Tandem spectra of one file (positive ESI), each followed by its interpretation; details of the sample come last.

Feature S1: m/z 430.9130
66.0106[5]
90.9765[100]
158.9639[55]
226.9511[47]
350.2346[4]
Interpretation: Reads as salt cluster ion (C6H6O12Na7+). Retention 11.2 min.

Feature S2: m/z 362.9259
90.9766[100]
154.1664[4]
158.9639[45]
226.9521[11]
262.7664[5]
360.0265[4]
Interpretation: Reads as salt cluster ion (C5H5O10Na6+). Retention 11.4 min.

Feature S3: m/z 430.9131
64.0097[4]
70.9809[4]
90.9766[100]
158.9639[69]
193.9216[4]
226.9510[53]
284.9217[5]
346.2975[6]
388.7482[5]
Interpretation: Reads as salt cluster ion (C6H6O12Na7+). Retention 11.6 min.

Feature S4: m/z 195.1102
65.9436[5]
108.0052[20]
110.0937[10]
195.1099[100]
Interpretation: Likely formula C8H16N2O2 ([M+Na]+, ion C8H16N2NaO2+). Retention 11.7 min.
Assigned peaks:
- 195.1099: precursor
- 110.0937: C5H13NNa+ (C3H3NO2 lost)
- 108.0052: C3H3NNaO2+ (C5H13N lost)

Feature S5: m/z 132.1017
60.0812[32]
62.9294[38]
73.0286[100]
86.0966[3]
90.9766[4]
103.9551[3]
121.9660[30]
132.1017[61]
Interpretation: Likely formula C6H14NO2 ([M]+, ion C6H14NO2+). Retention 11.7 min.
Chance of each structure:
- 2-formyloxyethyl(trimethyl)azanium, C[N+](C)(C)CCOC=O as [M]+ (44%)
- Beta-alanine betaine, C[N+](C)(C)CCC(=O)[O-] as [M+H]+ (11%)
- something else (45%)
Assigned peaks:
- 132.1017: precursor
- 73.0286: C3H5O2+ (C3H9N lost)
- 60.0812: C3H10N+ (C3H4O2 lost)

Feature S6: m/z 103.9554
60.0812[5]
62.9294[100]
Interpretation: Likely inorganic or metal-containing ion. A better scan would help confirm this. Retention 11.7 min.

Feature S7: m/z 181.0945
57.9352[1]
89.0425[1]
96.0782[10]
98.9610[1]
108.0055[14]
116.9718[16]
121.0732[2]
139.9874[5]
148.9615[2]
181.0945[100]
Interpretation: Likely formula C7H14N2O2 ([M+Na]+, ion C7H14N2NaO2+). A better scan would help confirm this. Retention 11.7 min.
Assigned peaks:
- 181.0945: precursor
- 121.0732: C5H10N2Na+ (C2H4O2 lost)
- 108.0055: C3H3NNaO2+ (C4H11N lost)
- 96.0782: C4H11NNa+ (C3H3NO2 lost)

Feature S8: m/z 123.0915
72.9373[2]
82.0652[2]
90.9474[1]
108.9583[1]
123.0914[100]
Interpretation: Ion formula C7H11N2+; adduct and structure open. Retention 11.8 min.

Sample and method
Acquired on: Q Exactive
This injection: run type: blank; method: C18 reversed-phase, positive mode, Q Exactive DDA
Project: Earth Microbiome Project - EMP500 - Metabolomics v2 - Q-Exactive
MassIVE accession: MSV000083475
